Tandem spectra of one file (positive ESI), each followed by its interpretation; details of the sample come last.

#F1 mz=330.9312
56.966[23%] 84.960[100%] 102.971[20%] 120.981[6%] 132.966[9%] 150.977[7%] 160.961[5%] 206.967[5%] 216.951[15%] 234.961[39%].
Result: Reads as inorganic or metal-containing ion. Retention time: 63 s. CE 60.

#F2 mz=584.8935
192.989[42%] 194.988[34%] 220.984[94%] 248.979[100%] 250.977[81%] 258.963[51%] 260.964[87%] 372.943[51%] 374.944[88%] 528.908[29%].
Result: Reads as inorganic or metal-containing ion. Retention time: 65 s. CE 60.

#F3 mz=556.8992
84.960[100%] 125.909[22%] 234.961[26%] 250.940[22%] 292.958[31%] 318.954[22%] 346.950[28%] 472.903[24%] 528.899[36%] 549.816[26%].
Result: Reads as inorganic or metal-containing ion. Retention time: 65 s. CE 60.

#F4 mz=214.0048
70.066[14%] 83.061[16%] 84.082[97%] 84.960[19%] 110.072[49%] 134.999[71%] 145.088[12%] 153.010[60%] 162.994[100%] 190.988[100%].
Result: Unknown. Retention time: 67 s. CE 60.

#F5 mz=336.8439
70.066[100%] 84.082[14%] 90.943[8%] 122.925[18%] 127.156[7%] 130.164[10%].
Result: Low-mass fragments fit 84.082 C5H10N+, 70.066 C4H8N+. Often a marker: 70.066 (proline immonium); isomers are possible. The spectrum may be mixed. Retention time: 71 s. CE 60.

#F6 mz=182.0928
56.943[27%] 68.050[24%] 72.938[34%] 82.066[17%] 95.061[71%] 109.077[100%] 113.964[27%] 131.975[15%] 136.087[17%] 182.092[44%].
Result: Mass differences fit CH2O2 to 136.087. Peaks explained: 109.077 C6H9N2+, 95.061 C5H7N2+, 68.050 C4H6N+. Ion C8H12N3O2+, likely [M+H]+ of C8H11N3O2; structure open. Likely class: Carboxylic acids and derivatives. Retention time: 71 s. CE 60.
Chance of each structure for C8H11N3O2 [M+H]+: CC1NC(C(=O)O)Cc2[nH]cnc21 (0.13); Cn1cnc2c1CC(C(=O)O)NC2 (0.04); something else (0.83)

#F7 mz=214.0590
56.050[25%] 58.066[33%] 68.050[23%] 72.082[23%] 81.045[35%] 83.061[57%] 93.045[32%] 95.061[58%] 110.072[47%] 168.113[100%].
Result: Peaks explained: 95.061 C5H7N2+, 83.061 C4H7N2+. Ion formula probably C6H13KN3O3+. Retention time: 79 s. CE 60.
Chance of each structure for C6H13N3O3 [M+K]+: Citrulline, NC(=O)NCCCC(N)C(=O)O (0.43); something else (0.57)

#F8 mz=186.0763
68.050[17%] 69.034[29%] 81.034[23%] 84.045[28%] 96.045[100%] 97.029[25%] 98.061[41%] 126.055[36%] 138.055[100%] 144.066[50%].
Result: Mass differences fit C2H2O to 144.066, C2H4O2 to 126.055. Peaks explained: 144.066 C6H10NO3+, 138.055 C7H8NO2+, 96.045 C5H6NO+. Ion C8H12NO4+, likely [M+H-2H2O]+ of C8H15NO6; structure open. Retention time: 85 s. CE 60.
Chance of each structure: N-acetylglucosamine, CC(=O)NC1C(O)OC(CO)C(O)C1O as [M+H-2H2O]+ (0.27); CC(=O)NC1C2OCC(O2)C(O)C1O as [M+H-H2O]+ (0.17); N-Acetyl-D-Mannosamine, CC(=O)NC(C=O)C(O)C(O)C(O)CO as [M+H-2H2O]+ (0.13); CC(=O)NC1=CC(O)C(CO)OC1O as [M+H-H2O]+ (0.04); something else (0.39)

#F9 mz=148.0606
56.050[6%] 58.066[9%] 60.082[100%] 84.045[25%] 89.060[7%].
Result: Main product ions: 84.045 C4H6NO+, 60.082 C3H10N+. Likely glutamic acid, NC(CCC(=O)O)C(=O)O (C5H9NO4, [M+H]+). Likely class: Carboxylic acids and derivatives. The spectrum may be mixed. Retention time: 87 s. CE 60.
Chance of each structure for C5H9NO4 [M+H]+: glutamic acid, NC(CCC(=O)O)C(=O)O (0.88); something else (0.12)

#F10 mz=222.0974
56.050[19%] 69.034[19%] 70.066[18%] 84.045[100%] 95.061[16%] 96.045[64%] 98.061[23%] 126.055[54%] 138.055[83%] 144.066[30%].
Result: Main product ions: 138.055 C7H8NO2+, 84.045 C4H6NO+. Tentatively N-acetylglucosamine, CC(=O)NC1C(O)OC(CO)C(O)C1O or a related isomer (C8H15NO6, [M+H]+). Likely class: Organooxygen compounds. Retention time: 88 s. CE 60.
Chance of each structure for C8H15NO6 [M+H]+: N-acetylglucosamine, CC(=O)NC1C(O)OC(CO)C(O)C1O (0.19); something else (0.81)

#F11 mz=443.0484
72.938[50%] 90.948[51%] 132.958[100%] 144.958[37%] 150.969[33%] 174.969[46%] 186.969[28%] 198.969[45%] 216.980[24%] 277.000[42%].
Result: Reads as inorganic or metal-containing ion. Retention time: 88 s. CE 60.

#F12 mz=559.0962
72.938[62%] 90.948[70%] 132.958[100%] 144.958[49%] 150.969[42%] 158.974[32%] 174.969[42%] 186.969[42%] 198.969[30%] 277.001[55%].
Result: Reads as inorganic or metal-containing ion. Retention time: 96 s. CE 60.

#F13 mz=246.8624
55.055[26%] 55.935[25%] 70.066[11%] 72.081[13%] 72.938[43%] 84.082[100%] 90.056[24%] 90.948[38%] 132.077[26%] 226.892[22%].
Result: Reads as inorganic or metal-containing ion. This scan alone may not settle the call. The spectrum may be mixed. Retention time: 111 s. CE 60.

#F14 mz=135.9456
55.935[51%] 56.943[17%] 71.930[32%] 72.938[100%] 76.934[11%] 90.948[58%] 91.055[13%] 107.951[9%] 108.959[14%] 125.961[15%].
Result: Reads as inorganic or metal-containing ion. Retention time: 115 s. CE 60.

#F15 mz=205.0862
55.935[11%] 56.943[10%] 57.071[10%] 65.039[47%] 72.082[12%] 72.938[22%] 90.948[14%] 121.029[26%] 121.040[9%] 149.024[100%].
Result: Mass differences fit C4H8 to 149.024. Peaks explained: 149.024 C8H5O3+, 121.029 C7H5O2+, 65.039 C5H5+. [M+H-H2O]+ of C12H14O4; probably Monobutyl phthalate, CCCCOC(=O)c1ccccc1C(=O)O or a near isomer. Likely class: Benzene and substituted derivatives. Retention time: 123 s. CE 60.
Chance of each structure for C12H14O4 [M+H-H2O]+: Monobutyl phthalate, CCCCOC(=O)c1ccccc1C(=O)O (0.46); something else (0.54)

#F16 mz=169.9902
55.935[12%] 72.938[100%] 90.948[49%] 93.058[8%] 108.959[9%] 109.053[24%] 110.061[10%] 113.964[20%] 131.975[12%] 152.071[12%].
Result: Reads as iron adduct ion (FeC5H8NO2+). The spectrum may be mixed. Retention time: 126 s. CE 60.

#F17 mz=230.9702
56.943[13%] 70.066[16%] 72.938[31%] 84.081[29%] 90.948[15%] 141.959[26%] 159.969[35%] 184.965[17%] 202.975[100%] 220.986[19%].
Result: Reads as inorganic or metal-containing ion. Retention time: 130 s. CE 60.

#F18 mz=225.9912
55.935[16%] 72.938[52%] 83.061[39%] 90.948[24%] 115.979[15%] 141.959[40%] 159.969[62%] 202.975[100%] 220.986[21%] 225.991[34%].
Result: Reads as inorganic or metal-containing ion. Retention time: 130 s. CE 60.

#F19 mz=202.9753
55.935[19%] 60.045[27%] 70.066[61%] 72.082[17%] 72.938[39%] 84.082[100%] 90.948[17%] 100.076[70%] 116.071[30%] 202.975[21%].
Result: Not annotated. The spectrum may be mixed. Retention time: 132 s. CE 60.

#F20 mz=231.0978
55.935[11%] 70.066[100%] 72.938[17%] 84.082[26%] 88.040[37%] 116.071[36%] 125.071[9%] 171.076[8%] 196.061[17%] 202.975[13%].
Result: Mass differences fit H2O + NH3 to 196.061. Fragments: 88.040 C3H6NO2+, 70.066 C4H8N+. Tentatively Aspartyl-proline, NC(CC(=O)O)C(=O)N1CCCC1C(=O)O or a related isomer (C9H14N2O5, [M+H]+). Likely class: Carboxylic acids and derivatives. Retention time: 139 s. CE 60.
Chance of each structure for C9H14N2O5 [M+H]+: Aspartyl-proline, NC(CC(=O)O)C(=O)N1CCCC1C(=O)O (0.64); something else (0.36)

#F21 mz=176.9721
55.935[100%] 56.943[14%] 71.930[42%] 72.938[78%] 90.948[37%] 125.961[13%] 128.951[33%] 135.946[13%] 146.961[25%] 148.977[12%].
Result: Reads as inorganic or metal-containing ion. The spectrum may be mixed. Retention time: 139 s. CE 60.

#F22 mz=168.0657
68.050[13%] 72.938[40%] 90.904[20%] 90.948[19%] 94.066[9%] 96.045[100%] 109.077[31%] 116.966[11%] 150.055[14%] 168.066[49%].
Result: Mass differences fit H2O to 150.055. Ion formula probably C8H10NO3+. The call may need more than this one scan. Retention time: 141 s. CE 60.
Chance of each structure: 2-(4-oxo-1-pyridinyl)propanoic acid, CC(C(=O)O)n1ccc(=O)cc1 as [M+H]+ (0.44); 2-(3-hydroxypyridin-1-ium-1-yl)propanoic acid, CC(C(=O)O)[n+]1cccc(O)c1 as [M+H]+ (0.06); something else (0.50)

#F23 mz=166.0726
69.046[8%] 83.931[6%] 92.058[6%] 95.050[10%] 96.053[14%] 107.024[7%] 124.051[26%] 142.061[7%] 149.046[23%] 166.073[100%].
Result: Mass differences fit NH3 to 149.046. Main product ions: 149.046 C6H5N4O+, 124.051 C5H6N3O+, 107.024 C5H3N2O+, 69.046 C3H5N2+. Tentatively 7-MeG, Cn1cnc2nc(N)nc(O)c21 (C6H7N5O, [M+H]+). Likely class: Imidazopyrimidines. Retention time: 147 s. CE 60.
Chance of each structure for C6H7N5O [M+H]+: 7-MeG, Cn1cnc2nc(N)nc(O)c21 (0.64); 9-Methylguanine, Cn1cnc2c(O)nc(N)nc21 (0.06); something else (0.30)

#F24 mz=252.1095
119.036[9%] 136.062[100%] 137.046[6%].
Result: Main product ions: 136.062 C5H6N5+, 119.036 C5H3N4+. Tentatively Deoxyadenosine, Nc1ncnc2c1ncn2C1CC(O)C(CO)O1 (C10H13N5O3, [M+H]+). Retention time: 149 s. CE 60.
Chance of each structure for C10H13N5O3 [M+H]+: Deoxyadenosine, Nc1ncnc2c1ncn2C1CC(O)C(CO)O1 (0.55); 5'-deoxyadenosine, CC1OC(n2cnc3c(N)ncnc32)C(O)C1O (0.05); something else (0.40)

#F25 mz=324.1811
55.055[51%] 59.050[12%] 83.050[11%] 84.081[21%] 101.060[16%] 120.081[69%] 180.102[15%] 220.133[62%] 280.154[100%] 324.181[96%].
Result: Assigned ions: 120.081 C8H10N+, 55.055 C4H7+. The ion is C17H26NO5+. Retention time: 157 s. CE 60.

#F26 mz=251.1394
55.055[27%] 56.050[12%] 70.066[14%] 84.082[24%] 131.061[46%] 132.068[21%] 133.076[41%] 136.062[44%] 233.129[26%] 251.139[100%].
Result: Mass differences fit H2O to 233.129. Ion formula probably C13H19N2O3+. This ion alone may not settle the call. Retention time: 158 s. CE 60.

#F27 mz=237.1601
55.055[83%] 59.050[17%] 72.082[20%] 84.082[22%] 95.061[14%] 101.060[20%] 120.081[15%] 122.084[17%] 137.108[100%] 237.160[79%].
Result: Fragment formulas: 137.108 C8H13N2+, 55.055 C4H7+. Ion formula probably C13H21N2O2+. Retention time: 168 s. CE 60.

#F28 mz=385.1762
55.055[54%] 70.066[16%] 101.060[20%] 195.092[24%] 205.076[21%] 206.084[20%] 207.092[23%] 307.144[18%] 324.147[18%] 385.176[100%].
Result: Low-mass fragments fit 101.060 C5H9O2+, 70.066 C4H8N+. Often a marker: 70.066 (proline immonium); isomers are possible. Retention time: 176 s. CE 60.

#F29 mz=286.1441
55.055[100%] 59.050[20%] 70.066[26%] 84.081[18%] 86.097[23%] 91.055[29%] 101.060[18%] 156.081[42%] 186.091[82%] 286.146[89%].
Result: Low-mass fragments fit 156.081 C11H10N+, 101.060 C5H9O2+, 91.055 C7H7+, 86.097 C5H12N+, 84.081 C5H10N+, 70.066 C4H8N+. Often a marker: 91.055 (benzyl or tropylium), 86.097 (leucine or isoleucine immonium), 84.081 (lysine or pipecolate immonium); isomers are possible. Retention time: 179 s. CE 60.

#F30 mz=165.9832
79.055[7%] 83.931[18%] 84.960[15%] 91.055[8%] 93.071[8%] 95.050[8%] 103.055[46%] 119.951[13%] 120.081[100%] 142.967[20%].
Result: Reads as chromium adduct ion (CrC4H6N2O2+). Retention time: 179 s. CE 60.

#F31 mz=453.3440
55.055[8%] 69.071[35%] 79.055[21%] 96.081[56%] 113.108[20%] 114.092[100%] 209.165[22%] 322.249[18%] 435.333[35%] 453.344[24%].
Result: Assigned ions: 114.092 C6H12NO+, 96.081 C6H10N+, 79.055 C6H7+, 69.071 C5H9+. Likely O=C1CCCCCNC(=O)CCCCCNC(=O)CCCCCNC(=O)CCCCCN1 (C24H44N4O4, [M+H]+). Likely class: Lactams. Retention time: 191 s. CE 60.
Chance of each structure for C24H44N4O4 [M+H]+: O=C1CCCCCNC(=O)CCCCCNC(=O)CCCCCNC(=O)CCCCCN1 (0.76); something else (0.24)

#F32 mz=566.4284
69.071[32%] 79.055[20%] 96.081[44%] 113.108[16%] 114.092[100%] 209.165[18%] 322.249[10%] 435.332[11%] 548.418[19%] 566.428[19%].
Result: Fragment formulas: 114.092 C6H12NO+, 96.081 C6H10N+, 69.071 C5H9+. Ion formula probably C30H56N5O5+. Likely class: Lactams. Retention time: 193 s. CE 60.
Chance of each structure for C30H55N5O5 [M+H]+: O=C1CCCCCNC(=O)CCCCCNC(=O)CCCCCNC(=O)CCCCCNC(=O)CCCCCN1 (0.48); something else (0.52)

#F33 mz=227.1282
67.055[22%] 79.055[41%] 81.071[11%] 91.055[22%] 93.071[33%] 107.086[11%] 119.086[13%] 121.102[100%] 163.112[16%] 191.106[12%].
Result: Mass differences fit CH2O2 + H2O to 163.112, C6H10O4 to 81.071. Main product ions: 121.102 C9H13+, 93.071 C7H9+, 79.055 C6H7+. Ion C12H19O4+, likely [M+H]+ of C12H18O4; structure open. Retention time: 195 s. CE 60.
Chance of each structure for C12H18O4 [M+H]+: 5-[4-(5-oxooxolan-2-yl)butyl]oxolan-2-one, O=C1CCC(CCCCC2CCC(=O)O2)O1 (0.11); something else (0.89)

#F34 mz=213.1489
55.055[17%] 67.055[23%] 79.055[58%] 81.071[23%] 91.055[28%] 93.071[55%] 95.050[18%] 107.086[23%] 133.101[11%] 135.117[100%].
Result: Low-mass fragments fit 135.117 C10H15+, 107.086 C8H11+, 95.050 C6H7O+, 93.071 C7H9+, 81.071 C6H9+, 79.055 C6H7+, 67.055 C5H7+. Retention time: 195 s. CE 60.

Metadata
Instrument: Thermo Q Exactive Orbitrap
Sample: run type: pooled QC; material: Feces; duration: 2 weeks; chromatography: Reversed phase; ACQUITY UPLC HSS T3 (100 x 2.1mm, 1.8um)
Dataset: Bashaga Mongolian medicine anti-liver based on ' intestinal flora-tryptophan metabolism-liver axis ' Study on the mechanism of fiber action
